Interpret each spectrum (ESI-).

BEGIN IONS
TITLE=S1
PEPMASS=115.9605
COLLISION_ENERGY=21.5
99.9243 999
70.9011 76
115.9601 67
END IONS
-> Likely inorganic or metal-containing ion. This scan alone may not settle the call. The spectrum may be mixed. Observed at 2.7 min.

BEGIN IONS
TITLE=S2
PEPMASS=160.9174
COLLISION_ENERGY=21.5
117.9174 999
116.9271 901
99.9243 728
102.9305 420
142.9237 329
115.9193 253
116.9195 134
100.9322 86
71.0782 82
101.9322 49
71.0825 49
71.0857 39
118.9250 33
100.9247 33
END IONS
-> Likely inorganic or metal-containing ion. The spectrum may be mixed. Observed at 2.7 min.

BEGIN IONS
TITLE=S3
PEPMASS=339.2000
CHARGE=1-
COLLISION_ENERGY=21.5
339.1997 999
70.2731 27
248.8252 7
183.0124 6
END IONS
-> C19H31O3S-; most likely C19H32O3S as [M-H]-. No structure assigned. Observed at 2.7 min.

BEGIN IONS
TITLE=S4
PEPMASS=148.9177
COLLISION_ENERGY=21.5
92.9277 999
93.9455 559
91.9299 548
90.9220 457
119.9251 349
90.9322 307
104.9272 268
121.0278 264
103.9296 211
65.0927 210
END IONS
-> Likely inorganic or metal-containing ion. Observed at 2.7 min.

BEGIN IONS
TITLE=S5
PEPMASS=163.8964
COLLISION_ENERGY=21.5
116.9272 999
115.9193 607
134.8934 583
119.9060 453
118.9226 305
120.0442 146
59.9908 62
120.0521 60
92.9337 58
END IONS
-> Likely inorganic or metal-containing ion. Observed at 2.7 min.

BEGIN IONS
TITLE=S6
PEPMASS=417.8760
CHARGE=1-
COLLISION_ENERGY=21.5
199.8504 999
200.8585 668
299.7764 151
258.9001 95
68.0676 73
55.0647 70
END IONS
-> Likely inorganic or metal-containing ion. Observed at 2.7 min.

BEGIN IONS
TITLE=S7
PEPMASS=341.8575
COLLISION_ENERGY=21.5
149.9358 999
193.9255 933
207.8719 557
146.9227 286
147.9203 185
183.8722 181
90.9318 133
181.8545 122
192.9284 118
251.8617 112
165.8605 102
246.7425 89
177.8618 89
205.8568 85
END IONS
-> Likely inorganic or metal-containing ion. Observed at 2.7 min.

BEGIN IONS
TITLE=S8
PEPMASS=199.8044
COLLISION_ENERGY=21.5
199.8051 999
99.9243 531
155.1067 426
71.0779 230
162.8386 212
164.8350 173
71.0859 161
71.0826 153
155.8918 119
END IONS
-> Likely inorganic or metal-containing ion. The spectrum may be mixed. Observed at 2.7 min.

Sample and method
Species: Solanum lycopersicum
Acquired on: Thermo Q Exactive Plus Orbitrap
Material: roots
Treatment: control (no waterlogging)
Strain: Moneymaker
Extract: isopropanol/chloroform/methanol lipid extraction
Method: C30 reversed phase, negative mode
This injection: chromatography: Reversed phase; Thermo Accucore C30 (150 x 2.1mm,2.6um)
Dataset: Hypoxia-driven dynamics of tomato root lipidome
